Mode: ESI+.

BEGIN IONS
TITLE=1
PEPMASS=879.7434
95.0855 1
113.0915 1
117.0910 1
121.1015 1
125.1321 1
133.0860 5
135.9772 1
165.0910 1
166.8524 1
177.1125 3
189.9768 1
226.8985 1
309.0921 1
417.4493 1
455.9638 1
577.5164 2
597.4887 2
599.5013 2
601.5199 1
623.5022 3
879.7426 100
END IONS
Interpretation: Ion C55H100NaO6+, likely [M+Na]+ of C55H100O6; structure open. Class: Glycerolipids. This scan alone may not settle the call. Confidence 0.91. The spectrum may be mixed. It comes off at 12.6 min. CE 35.
Annotated peaks: m/z 95.0855 C7H11+ | m/z 117.0910 C6H13O2+ | m/z 121.1015 C9H13+ | m/z 125.1321 C9H17+ | m/z 135.9772 C4HNaO4+• | m/z 165.0910 C10H13O2+ | m/z 577.5164 C35H70NaO4+ | m/z 597.4887 C39H65O4+ | m/z 599.5013 C37H68NaO4+ | m/z 601.5199 C39H69O4+ | m/z 623.5022 C39H68NaO4+ | m/z 879.7426 C55H100NaO6+ (precursor)

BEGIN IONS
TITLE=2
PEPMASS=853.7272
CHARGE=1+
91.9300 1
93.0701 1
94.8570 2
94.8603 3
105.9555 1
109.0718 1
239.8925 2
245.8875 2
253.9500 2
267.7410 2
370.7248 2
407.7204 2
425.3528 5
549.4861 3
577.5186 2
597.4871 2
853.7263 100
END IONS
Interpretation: Ion formula probably C53H98NaO6+. This scan alone may not settle the call. It comes off at 12.5 min. CE 35.

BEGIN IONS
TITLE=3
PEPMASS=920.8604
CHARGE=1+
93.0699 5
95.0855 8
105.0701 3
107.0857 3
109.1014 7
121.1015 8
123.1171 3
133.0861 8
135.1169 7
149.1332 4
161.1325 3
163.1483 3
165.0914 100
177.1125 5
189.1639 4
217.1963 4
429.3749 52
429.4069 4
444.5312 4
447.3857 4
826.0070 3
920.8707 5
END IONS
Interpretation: Low-mass fragments fit 165.0914 C10H13O2+, 135.1169 C10H15+, 121.1015 C9H13+, 109.1014 C8H13+, 95.0855 C7H11+. It comes off at 12.6 min. CE 35.

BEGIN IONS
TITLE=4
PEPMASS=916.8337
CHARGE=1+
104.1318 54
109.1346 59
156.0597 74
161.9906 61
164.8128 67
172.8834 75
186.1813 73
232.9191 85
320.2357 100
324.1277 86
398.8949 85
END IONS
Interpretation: Ion formula probably C58H110NO6+. Much of the strong signal is not assigned to this ion. It comes off at 12.5 min. CE 35.

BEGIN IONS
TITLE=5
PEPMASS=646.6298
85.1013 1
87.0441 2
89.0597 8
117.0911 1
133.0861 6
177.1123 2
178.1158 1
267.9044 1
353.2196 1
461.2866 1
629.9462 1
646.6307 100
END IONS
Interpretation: Low-mass fragments fit 117.0911 C6H13O2+, 89.0597 C4H9O2+, 87.0441 C4H7O2+, 85.1013 C6H13+. The spectrum may be mixed. It comes off at 12.5 min. CE 35.

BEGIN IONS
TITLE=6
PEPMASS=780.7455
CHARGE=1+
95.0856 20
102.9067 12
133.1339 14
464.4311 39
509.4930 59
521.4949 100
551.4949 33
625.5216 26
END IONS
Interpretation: Ion formula probably C49H98NO5+. It comes off at 12.6 min. CE 35.
Annotated peaks: m/z 95.0856 C7H11+ | m/z 509.4930 C33H65O3+ | m/z 521.4949 C34H65O3+

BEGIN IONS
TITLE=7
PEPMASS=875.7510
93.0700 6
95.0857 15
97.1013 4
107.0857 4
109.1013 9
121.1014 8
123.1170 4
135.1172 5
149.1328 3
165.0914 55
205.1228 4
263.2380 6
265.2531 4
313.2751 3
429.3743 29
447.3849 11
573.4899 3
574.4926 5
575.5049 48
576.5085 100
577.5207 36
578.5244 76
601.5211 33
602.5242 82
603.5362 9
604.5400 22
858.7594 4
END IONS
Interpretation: Low-mass fragments fit 165.0914 C10H13O2+, 135.1172 C10H15+, 121.1014 C9H13+, 109.1013 C8H13+, 95.0857 C7H11+, 93.0700 C7H9+. The spectrum may be mixed. It comes off at 12.5 min. CE 35.

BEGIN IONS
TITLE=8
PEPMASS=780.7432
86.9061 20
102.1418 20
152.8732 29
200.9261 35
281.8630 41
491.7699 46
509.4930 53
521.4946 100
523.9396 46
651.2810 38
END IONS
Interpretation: Ion formula probably C49H98NO5+. This scan alone may not settle the call. Much of the strong signal is not assigned to this ion. It comes off at 12.6 min. CE 35.

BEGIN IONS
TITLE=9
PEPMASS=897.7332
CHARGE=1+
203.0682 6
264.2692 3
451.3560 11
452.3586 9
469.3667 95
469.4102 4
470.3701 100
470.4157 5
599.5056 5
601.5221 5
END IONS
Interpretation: Ion formula probably C55H102KO6+. Another ion of the same compound would help confirm this. Confidence 0.71. It comes off at 12.6 min. CE 35.
Annotated peaks: m/z 203.0682 C7H16KO4+ | m/z 599.5056 C39H67O4+

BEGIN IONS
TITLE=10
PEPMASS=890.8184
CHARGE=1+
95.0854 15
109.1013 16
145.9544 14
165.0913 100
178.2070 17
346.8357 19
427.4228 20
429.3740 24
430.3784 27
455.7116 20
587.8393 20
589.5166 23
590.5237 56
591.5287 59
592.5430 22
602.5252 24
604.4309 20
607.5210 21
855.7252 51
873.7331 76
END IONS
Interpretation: Ion formula probably C56H108NO6+. It comes off at 12.6 min. CE 35.

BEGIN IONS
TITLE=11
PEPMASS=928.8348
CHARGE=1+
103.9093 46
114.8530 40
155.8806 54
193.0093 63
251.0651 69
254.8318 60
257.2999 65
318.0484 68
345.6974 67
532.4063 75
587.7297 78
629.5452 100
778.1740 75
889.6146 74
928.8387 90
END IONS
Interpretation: Ion formula probably C59H110NO6+. Much of the strong signal is not assigned to this ion. It comes off at 12.6 min. CE 35.

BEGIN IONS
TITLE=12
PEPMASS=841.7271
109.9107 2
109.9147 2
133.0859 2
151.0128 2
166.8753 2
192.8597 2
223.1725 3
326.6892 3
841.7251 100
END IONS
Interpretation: Composition C52H98NaO6+; not identified further. This scan alone may not settle the call. It comes off at 12.6 min. CE 35.

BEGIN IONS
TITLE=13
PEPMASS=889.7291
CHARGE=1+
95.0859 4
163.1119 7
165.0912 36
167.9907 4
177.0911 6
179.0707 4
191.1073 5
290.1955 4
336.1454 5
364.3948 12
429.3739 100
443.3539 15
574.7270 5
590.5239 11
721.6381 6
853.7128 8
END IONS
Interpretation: Ion formula probably C58H97O6+. Confidence 0.66. It comes off at 12.5 min. CE 35.
Annotated peaks: m/z 163.1119 C11H15O+ | m/z 165.0912 C10H13O2+ | m/z 177.0911 C11H13O2+ | m/z 179.0707 C10H11O3+ | m/z 191.1073 C12H15O2+ | m/z 429.3739 C29H49O2+ | m/z 443.3539 C29H47O3+

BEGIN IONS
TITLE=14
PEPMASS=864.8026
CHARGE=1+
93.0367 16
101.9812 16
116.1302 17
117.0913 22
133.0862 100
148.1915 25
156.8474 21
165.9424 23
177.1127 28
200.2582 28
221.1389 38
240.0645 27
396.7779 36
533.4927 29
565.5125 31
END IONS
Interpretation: Ion formula probably C54H106NO6+. It comes off at 12.5 min. CE 35.

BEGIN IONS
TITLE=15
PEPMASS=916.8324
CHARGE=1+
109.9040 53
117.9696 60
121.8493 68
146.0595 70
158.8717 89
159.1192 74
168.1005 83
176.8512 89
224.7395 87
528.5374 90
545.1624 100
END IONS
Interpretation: Composition C58H110NO6+; not identified further. This scan alone may not settle the call. Much of the strong signal is not assigned to this ion. It comes off at 12.6 min. CE 35.

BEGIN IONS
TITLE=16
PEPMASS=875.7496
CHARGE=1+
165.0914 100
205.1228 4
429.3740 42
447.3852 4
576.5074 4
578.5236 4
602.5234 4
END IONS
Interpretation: Ion formula probably C56H100NaO5+. Another ion of the same compound would help confirm this. Confidence 0.66. It comes off at 12.6 min. CE 35.
Annotated peaks: m/z 165.0914 C10H13O2+ | m/z 205.1228 C13H17O2+ | m/z 429.3740 C29H49O2+

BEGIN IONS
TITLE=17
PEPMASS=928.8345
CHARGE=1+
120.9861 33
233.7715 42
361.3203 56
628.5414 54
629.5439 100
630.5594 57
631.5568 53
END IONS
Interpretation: Composition C59H110NO6+; not identified further. It comes off at 12.5 min. CE 35.

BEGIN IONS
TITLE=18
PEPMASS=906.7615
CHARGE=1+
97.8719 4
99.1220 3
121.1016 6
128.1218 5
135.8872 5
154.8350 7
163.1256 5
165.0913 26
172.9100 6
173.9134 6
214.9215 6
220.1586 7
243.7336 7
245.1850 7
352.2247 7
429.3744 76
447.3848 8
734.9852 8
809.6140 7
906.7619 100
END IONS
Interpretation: Ion formula probably C55H102NO8+. It comes off at 12.6 min. CE 35.

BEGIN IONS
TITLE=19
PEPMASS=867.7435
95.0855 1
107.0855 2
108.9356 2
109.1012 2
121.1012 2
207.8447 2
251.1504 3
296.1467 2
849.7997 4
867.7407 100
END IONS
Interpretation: Ion formula probably C54H100NaO6+. This scan alone may not settle the call. It comes off at 12.6 min. CE 35.

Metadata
Organism: Homo sapiens
Instrument: Obitrap ID-X Tribrid
Method: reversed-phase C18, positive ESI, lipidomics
Clinical group: deceased body donor
Material: tibial bone
Decomposition stage: Skeletonised
Time: 219 days post-mortem
Study: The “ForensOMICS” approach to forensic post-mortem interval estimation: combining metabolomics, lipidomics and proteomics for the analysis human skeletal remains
